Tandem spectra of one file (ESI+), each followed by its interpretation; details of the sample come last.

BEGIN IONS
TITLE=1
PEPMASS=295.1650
84.0440 25 C4H6NO+
86.0956 30 C5H12N+
102.0543 14 C4H8NO2+
120.0804 100 C8H10N+
121.0826 10
136.0755 16 C8H10NO+
165.0551 7 C9H9O3+
166.0851 28
182.1301 7
231.1133 8 C13H15N2O2+
END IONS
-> Likely formula C15H22N2O4 ([M+H]+, ion C15H23N2O4+). Class: Carboxylic acids and derivatives. (p = 0.77). Elutes at 61 s.
Structure candidates for C15H22N2O4 [M+H]+, most likely first: H-Leu-Tyr-OH, CC(C)CC(N)C(=O)NC(Cc1ccc(O)cc1)C(=O)O, p=0.12; Ile-Tyr, CCC(C)C(N)C(=O)NC(Cc1ccc(O)cc1)C(=O)O, p=0.03; something else, p=0.85

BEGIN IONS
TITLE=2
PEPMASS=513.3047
86.0960 22 C5H12N+
116.0711 18 C5H10NO2+
185.1650 100 C10H21N2O+
186.0875 54 C7H12N3O3+
213.1606 81 C11H21N2O2+
226.1181 16 C10H16N3O3+
227.1034 38
270.1810 22 C13H24N3O3+
287.2072 36 C13H27N4O3+
398.2400 17 C18H32N5O5+
END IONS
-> Likely formula C23H40N6O7 ([M+H]+, ion C23H41N6O7+). (p = 0.85). Elutes at 148 s.

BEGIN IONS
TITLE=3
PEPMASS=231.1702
69.0703 9 C5H9+
70.0642 41 C4H8N+
84.9577 4
85.0101 4
86.0959 100 C5H12N+
116.0705 53 C5H10NO2+
120.0639 4
142.0864 7 C7H12NO2+
END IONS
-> Tentatively H-Ile-Val-OH, CCC(C)C(N)C(=O)NC(C(=O)O)C(C)C or a related isomer (C11H22N2O3, [M+H]+). Class: Carboxylic acids and derivatives. (p = 0.58). Elutes at 44 s.
Structure candidates for C11H22N2O3 [M+H]+, most likely first: H-Ile-Val-OH, CCC(C)C(N)C(=O)NC(C(=O)O)C(C)C, p=0.11; Leucylvaline, CC(C)CC(N)C(=O)NC(C(=O)O)C(C)C, p=0.09; something else, p=0.80

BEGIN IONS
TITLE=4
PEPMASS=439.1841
120.0809 100 C8H10N+
121.0816 24
136.0754 87 C8H10NO+
137.0779 18
195.0746 29
207.1130 45 C11H15N2O2+
223.1086 75 C11H15N2O3+
242.0968 21 C18H12N+
324.1494 18
437.2004 19
END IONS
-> Best ion formula, uncertain: C19H27N4O8+. (p = 0.69). Elutes at 71 s.
Structure candidates for C19H26N4O8 [M+H]+, most likely first: NC(CCC(=O)O)C(=O)NC(CO)C(=O)NC(Cc1ccccc1)C(=O)NCC(=O)O (in silico), p=0.17; something else, p=0.83

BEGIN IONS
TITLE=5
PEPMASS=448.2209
70.0652 10 C4H8N+
86.0962 12 C5H12N+
120.0810 36 C8H10N+
130.0657 16 C9H8N+
173.1287 12 C8H17N2O2+
175.0863 20 C10H11N2O+
187.1087 100
188.1115 9
217.0971 17 C12H13N2O2+
234.1247 31 C14H18O3+•
END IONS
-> Best ion formula, uncertain: C21H30N5O6+. This spectrum alone may not be enough to confirm it. (p = 0.59). Elutes at 153 s.
Structure candidates for C21H29N5O6 [M+H]+, most likely first: CC(NC(=O)C1CCCN1C(=O)CN)C(=O)NCC(=O)NC(Cc1ccccc1)C(=O)O (in silico), p=0.12; something else, p=0.88

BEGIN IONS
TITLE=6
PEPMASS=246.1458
84.0809 13 C5H10N+
86.0962 25 C5H12N+
87.0546 14 C3H7N2O+
98.0232 20 C4H4NO2+
110.0231 73 C5H4NO2+
113.1068 40 C6H13N2+
141.1019 100 C7H13N2O+
166.0858 67 C9H12NO2+
187.1080 14 C8H15N2O3+
212.0940 14
END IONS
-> Tentatively Asn-Leu, CC(C)CC(NC(=O)C(N)CC(N)=O)C(=O)O or a related isomer (C10H19N3O4, [M+H]+). Class: Carboxylic acids and derivatives. (p = 0.63). Elutes at 32 s.
Structure candidates for C10H19N3O4 [M+H]+, most likely first: Asn-Leu, CC(C)CC(NC(=O)C(N)CC(N)=O)C(=O)O, p=0.63; Asparaginyl-Isoleucine, CCC(C)C(NC(=O)C(N)CC(N)=O)C(=O)O, p=0.04; something else, p=0.33

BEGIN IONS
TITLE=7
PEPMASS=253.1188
82.0640 5
84.0794 8
107.0492 7 C7H7O+
120.0806 100 C8H10N+
121.0833 12
144.0787 5
146.0967 5 C10H12N+
148.1117 43 C10H14N+
166.0870 9 C9H12NO2+
175.1221 11 C11H15N2+
END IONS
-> Tentatively Ser-phe, NC(CO)C(=O)NC(Cc1ccccc1)C(=O)O or a related isomer (C12H16N2O4, [M+H]+). Class: Carboxylic acids and derivatives. (p = 0.66). Elutes at 46 s.
Structure candidates for C12H16N2O4 [M+H]+, most likely first: Ser-phe, NC(CO)C(=O)NC(Cc1ccccc1)C(=O)O, p=0.39; H-Phe-Ser-OH, NC(Cc1ccccc1)C(=O)NC(CO)C(=O)O, p=0.03; something else, p=0.58

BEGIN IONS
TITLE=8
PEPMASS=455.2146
116.0699 14 C5H10NO2+
167.0817 5 C8H11N2O2+
195.0760 83 C9H11N2O3+
196.0788 10
213.0871 4
223.0719 100 C10H11N2O4+
224.0713 9 C14H10NO2+
294.1425 16
295.1448 3
322.1411 9
END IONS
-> Best ion formula, uncertain: C20H31N4O8+. This spectrum alone may not be enough to confirm it. (p = 0.57). Elutes at 115 s.

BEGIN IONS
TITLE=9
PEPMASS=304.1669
72.0805 8 C4H10N+
130.0649 19 C9H8N+
132.0802 45 C9H10N+
142.0655 11 C10H8N+
144.0806 42 C10H10N+
146.0602 17 C9H8NO+
159.0920 100 C10H11N2+
160.0945 12
170.0601 28 C11H8NO+
188.0714 34 C11H10NO2+
END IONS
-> [M+H]+ of C16H21N3O3; probably tryptophylvaline, CC(C)C(NC(=O)C(N)Cc1c[nH]c2ccccc12)C(=O)O or a near isomer. Class: Carboxylic acids and derivatives. (p = 0.71). Elutes at 151 s.
Structure candidates for C16H21N3O3 [M+H]+, most likely first: tryptophylvaline, CC(C)C(NC(=O)C(N)Cc1c[nH]c2ccccc12)C(=O)O, p=0.71; something else, p=0.29

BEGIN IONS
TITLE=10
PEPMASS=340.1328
107.0490 30 C7H7O+
114.0377 16 C5H8NS+
120.0800 20 C8H10N+
136.0751 20 C8H10NO+
143.0666 9
160.0425 37 C6H10NO2S+
173.0921 14 C7H13N2O3+
189.0694 100 C7H13N2O2S+
191.0797 9
323.1078 12
END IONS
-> [M+H]+ of C15H21N3O4S; best candidate, uncertain: CC1(C)SC(CNC(=O)C(N)c2ccc(O)cc2)NC1C(=O)O. Class: Carboxylic acids and derivatives. (p = 0.59). Elutes at 29 s.
Structure candidates for C15H21N3O4S [M+H]+, most likely first: CC1(C)SC(CNC(=O)C(N)c2ccc(O)cc2)NC1C(=O)O, p=0.59; something else, p=0.41

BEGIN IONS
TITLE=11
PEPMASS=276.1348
118.0641 12 C8H8N+
130.0636 14
132.0812 15 C9H10N+
144.0794 33
146.0598 65 C9H8NO+
159.0907 9 C10H11N2+
170.0584 17
188.0710 100 C11H10NO2+
189.0756 19
205.0961 7 C11H13N2O2+
END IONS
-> Tentatively Alanyl-tryptophan, CC(N)C(=O)NC(Cc1c[nH]c2ccccc12)C(=O)O or a related isomer (C14H17N3O3, [M+H]+). Class: Carboxylic acids and derivatives. (p = 0.53). Elutes at 97 s.
Structure candidates for C14H17N3O3 [M+H]+, most likely first: Alanyl-tryptophan, CC(N)C(=O)NC(Cc1c[nH]c2ccccc12)C(=O)O, p=0.42; something else, p=0.58

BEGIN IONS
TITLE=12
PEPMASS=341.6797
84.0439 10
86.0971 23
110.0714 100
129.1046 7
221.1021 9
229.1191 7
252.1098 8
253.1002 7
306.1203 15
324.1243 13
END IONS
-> Small ions: 110.0714 C5H8N3+, 86.0971 C5H12N+, 84.0439 C4H6NO+. Elutes at 138 s.

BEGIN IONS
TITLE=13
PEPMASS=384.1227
107.0488 28 C7H7O+
114.0368 20 C5H8NS+
160.0428 70 C6H10NO2S+
163.0868 10 C9H11N2O+
189.0691 100
190.0724 10
191.0807 15 C10H11N2O2+
217.0609 11 C11H9N2O3+
243.1131 10 C14H15N2O2+
323.1057 14 C15H19N2O4S+
END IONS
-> Tentatively amoxicilloic acid, CC1(C)SC(C(NC(=O)C(N)c2ccc(O)cc2)C(=O)O)NC1C(=O)O or a related isomer (C16H21N3O6S, [M+H]+). (p = 0.59). Elutes at 26 s.
Structure candidates for C16H21N3O6S [M+H]+, most likely first: amoxicilloic acid, CC1(C)SC(C(NC(=O)C(N)c2ccc(O)cc2)C(=O)O)NC1C(=O)O, p=0.59; something else, p=0.41

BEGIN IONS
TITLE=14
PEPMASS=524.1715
136.0756 35 C8H10NO+
150.0913 14 C9H12NO+
151.0996 65 C9H13NO+•
165.0670 30
168.1023 23 C9H14NO2+
180.0480 28 C9H10NOS+
195.0224 19
198.0587 100 C9H12NO2S+
199.0632 13
294.1094 21
END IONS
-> Best ion formula, uncertain: C23H30N3O9S+. (p = 0.65). Elutes at 148 s.

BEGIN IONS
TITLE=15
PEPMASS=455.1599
122.0597 100 C7H8NO+
128.0525 35 C6H10NS+
160.0431 12 C6H10NO2S+
174.0581 77 C7H12NO2S+
189.0696 93
190.0715 11
191.0832 22
193.0972 42 C10H13N2O2+
323.1063 58 C15H19N2O4S+
324.1103 13
END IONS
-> Likely formula C19H26N4O7S ([M+H]+, ion C19H27N4O7S+). Class: Carboxylic acids and derivatives. (p = 0.82). Elutes at 38 s.
Structure candidates for C19H26N4O7S [M+H]+, most likely first: CC(N)C(=O)NC(C(=O)NC(C(=O)O)C1NC(C(=O)O)C(C)(C)S1)c1ccc(O)cc1 (in silico), p=0.10; something else, p=0.90

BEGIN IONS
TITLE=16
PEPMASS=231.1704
70.0653 12 C4H8N+
72.0802 26 C4H10N+
84.0804 5 C5H10N+
84.9596 3
86.0958 100 C5H12N+
87.0992 6
116.0704 53 C5H10NO2+
117.0740 5
118.0866 3
132.0846 4
END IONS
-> Tentatively H-Ile-Val-OH, CCC(C)C(N)C(=O)NC(C(=O)O)C(C)C or a related isomer (C11H22N2O3, [M+H]+). Class: Carboxylic acids and derivatives. (p = 0.59). Elutes at 53 s.
Structure candidates for C11H22N2O3 [M+H]+, most likely first: H-Ile-Val-OH, CCC(C)C(N)C(=O)NC(C(=O)O)C(C)C, p=0.11; Leucylvaline, CC(C)CC(N)C(=O)NC(C(=O)O)C(C)C, p=0.09; something else, p=0.80

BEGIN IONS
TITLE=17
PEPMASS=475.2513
72.0801 6 C4H10N+
86.0966 8 C5H12N+
157.0969 21 C7H13N2O2+
187.1070 6 C8H15N2O3+
202.1187 100 C8H16N3O3+
203.1230 14
223.0734 7 C11H7N6+
230.1138 46 C9H16N3O4+
246.1477 5
END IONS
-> Best ion formula, uncertain: C19H35N6O8+. (p = 0.54). Elutes at 100 s.

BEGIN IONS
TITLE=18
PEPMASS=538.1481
136.0752 42 C8H10NO+
151.0990 74 C9H13NO+•
165.0647 20
168.1012 25 C9H14NO2+
180.0452 28
195.0234 36
198.0591 100 C9H12NO2S+
199.0601 18
200.0525 8 C12H10NS+
318.0655 8 C12H16NO7S+
END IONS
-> Best ion formula, uncertain: C23H28N3O10S+. (p = 0.58). Elutes at 134 s.

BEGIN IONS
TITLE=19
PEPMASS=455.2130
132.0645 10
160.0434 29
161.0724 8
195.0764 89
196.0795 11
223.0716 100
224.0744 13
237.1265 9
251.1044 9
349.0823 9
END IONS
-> No confident match or formula. Elutes at 62 s.

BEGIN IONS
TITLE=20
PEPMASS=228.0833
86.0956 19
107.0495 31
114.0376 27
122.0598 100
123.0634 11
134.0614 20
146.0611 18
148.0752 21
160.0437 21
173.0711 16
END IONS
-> Small ions: 86.0956 C5H12N+. Elutes at 41 s.

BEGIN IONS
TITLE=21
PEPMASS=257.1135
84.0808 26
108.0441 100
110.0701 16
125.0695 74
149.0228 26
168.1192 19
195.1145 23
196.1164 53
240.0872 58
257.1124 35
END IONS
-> Best ion formula, uncertain: C11H17N2O5+. Elutes at 24 s.

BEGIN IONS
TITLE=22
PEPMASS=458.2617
86.0595 13 C4H8NO+
86.0959 24 C5H12N+
110.0720 10 C5H8N3+
136.0746 23
157.0959 11
185.0923 10 C8H13N2O3+
189.0874 100 C7H13N2O4+
190.0895 10
230.0784 15 C10H14O6+•
230.1132 21 C9H16N3O4+
END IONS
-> Likely formula C20H35N5O7 ([M+H]+, ion C20H36N5O7+). A better scan would help confirm this. (p = 0.71). Elutes at 146 s.

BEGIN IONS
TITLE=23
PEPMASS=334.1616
84.0819 8
86.0962 80 C5H12N+
110.0711 18 C5H8N3+
120.0812 12 C8H10N+
143.1176 9 C7H15N2O+
155.1192 18
157.1334 10 C8H17N2O+
187.1441 77 C9H19N2O2+
201.1237 100 C9H17N2O3+
215.1379 8 C10H19N2O3+
END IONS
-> Likely formula C13H23N3O7 ([M+H]+, ion C13H24N3O7+). A better scan would help confirm this. (p = 0.90). Elutes at 32 s.

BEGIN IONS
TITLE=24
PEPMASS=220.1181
70.0298 11
90.0524 12
95.0503 13
98.0226 19 C4H4NO2+
120.0800 100 C8H10N+
124.0746 35 C7H10NO+
130.0638 13
132.0458 16
158.0619 11
184.0956 11
END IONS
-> [M+H]+ of C9H17NO5, probably pantothenic acid, CC(C)(CO)C(O)C(=O)NCCC(=O)O. A better scan would help confirm this. (p = 0.76). Elutes at 35 s.
Structure candidates for C9H17NO5 [M+H]+, most likely first: pantothenic acid, CC(C)(CO)C(O)C(=O)NCCC(=O)O, p=0.76; 3-[(3,5-dihydroxy-3-methylpentanoyl)amino]propanoic acid, CC(O)(CCO)CC(=O)NCCC(=O)O, p=0.03; something else, p=0.21

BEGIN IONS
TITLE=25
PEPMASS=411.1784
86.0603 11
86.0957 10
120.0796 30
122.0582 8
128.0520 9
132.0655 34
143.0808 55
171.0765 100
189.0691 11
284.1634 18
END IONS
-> Small ions: 171.0765 C7H11N2O3+, 143.0808 C6H11N2O2+, 132.0655 C5H10NO3+, 86.0957 C5H12N+, 86.0603 C4H8NO+. Elutes at 68 s.

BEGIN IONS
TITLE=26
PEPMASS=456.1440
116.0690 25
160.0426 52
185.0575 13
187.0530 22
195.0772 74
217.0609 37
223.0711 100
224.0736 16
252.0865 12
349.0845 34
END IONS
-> Not annotated. Elutes at 126 s.

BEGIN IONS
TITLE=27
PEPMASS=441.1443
120.0803 35 C8H10N+
122.0601 100 C7H8NO+
128.0526 42 C6H10NS+
138.0549 65 C7H8NO2+
144.0653 26 C6H10NO3+
174.0587 80 C7H12NO2S+
179.0814 83 C9H11N2O2+
189.0693 71
191.0833 24
323.1064 32 C15H19N2O4S+
END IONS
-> Likely formula C18H24N4O7S ([M+H]+, ion C18H25N4O7S+). Class: Carboxylic acids and derivatives. (p = 0.87). Elutes at 30 s.

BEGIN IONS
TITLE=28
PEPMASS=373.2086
70.0653 29 C4H8N+
84.0442 13 C4H6NO+
86.0973 10 C5H12N+
116.0710 12 C5H10NO2+
159.1135 13 C7H15N2O2+
181.0598 9 C8H9N2O3+
187.1060 13
197.0379 9
199.0704 12 C8H11N2O4+
215.1395 100 C10H19N2O3+
END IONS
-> Best ion formula, uncertain: C16H29N4O6+. (p = 0.69). Elutes at 45 s.
Structure candidates for C16H28N4O6 [M+H]+, most likely first: CC(C)C(NC(=O)C1CCCN1C(=O)C(NC(=O)CN)C(C)O)C(=O)O (in silico), p=0.04; CC(N)C(=O)NC(CO)C(=O)N1CCCC1C(=O)NC(C(=O)O)C(C)C (in silico), p=0.03; CCCC(NC(=O)C1CCCN1C(=O)C(C)NC(=O)C(N)CO)C(=O)O (in silico), p=0.03; something else, p=0.90

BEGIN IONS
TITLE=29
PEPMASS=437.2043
116.0698 14 C5H10NO2+
161.0730 3
166.0499 3
167.0825 3
195.0768 85 C9H11N2O3+
196.0797 12
213.0878 3
223.0718 100 C10H11N2O4+
224.0763 15
294.1479 7 C19H20NO2+
END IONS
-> Best ion formula, uncertain: C20H29N4O7+. (p = 0.58). Elutes at 149 s.

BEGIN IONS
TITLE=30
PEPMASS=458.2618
86.0604 13 C4H8NO+
86.0963 19 C5H12N+
136.0761 11 C8H10NO+
157.0961 11 C7H13N2O2+
171.0777 5
189.0874 100 C7H13N2O4+
190.0908 12
213.0909 6 C14H13O2+
215.1397 5 C10H19N2O3+
230.0795 6
END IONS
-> Best ion formula, uncertain: C20H36N5O7+. (p = 0.76). Elutes at 144 s.

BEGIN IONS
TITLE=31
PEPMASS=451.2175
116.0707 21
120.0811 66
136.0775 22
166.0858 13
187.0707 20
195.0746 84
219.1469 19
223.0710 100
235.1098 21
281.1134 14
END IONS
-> Small ions: 120.0811 C8H10N+, 116.0707 C5H10NO2+. Elutes at 86 s.

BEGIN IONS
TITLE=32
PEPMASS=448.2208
70.0643 17 C4H8N+
86.0958 17 C5H12N+
120.0804 49 C8H10N+
130.0649 15 C9H8N+
172.0758 11 C11H10NO+
175.0870 27 C10H11N2O+
187.1080 100 C8H15N2O3+
188.1111 8
217.0977 17 C12H13N2O2+
234.1245 35
END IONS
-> Best ion formula, uncertain: C21H30N5O6+. This spectrum alone may not be enough to confirm it. (p = 0.58). Elutes at 154 s.
Structure candidates for C21H29N5O6 [M+H]+, most likely first: CC(NC(=O)C1CCCN1C(=O)CN)C(=O)NCC(=O)NC(Cc1ccccc1)C(=O)O (in silico), p=0.12; something else, p=0.88

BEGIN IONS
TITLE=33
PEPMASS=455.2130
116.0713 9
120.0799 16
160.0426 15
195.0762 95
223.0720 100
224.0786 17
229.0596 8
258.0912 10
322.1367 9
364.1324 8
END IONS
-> Small ions: 120.0799 C8H10N+. Elutes at 96 s.

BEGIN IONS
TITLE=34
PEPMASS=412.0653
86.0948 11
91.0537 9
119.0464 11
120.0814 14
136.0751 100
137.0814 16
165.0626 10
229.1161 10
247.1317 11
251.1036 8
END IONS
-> Small ions: 120.0814 C8H10N+, 91.0537 C7H7+. Elutes at 150 s.

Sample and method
Sample origin: Acinonyx jubatus
MS platform: maXis
Sample: material: feces; health: healthy; treatment: Special Beef diet
Data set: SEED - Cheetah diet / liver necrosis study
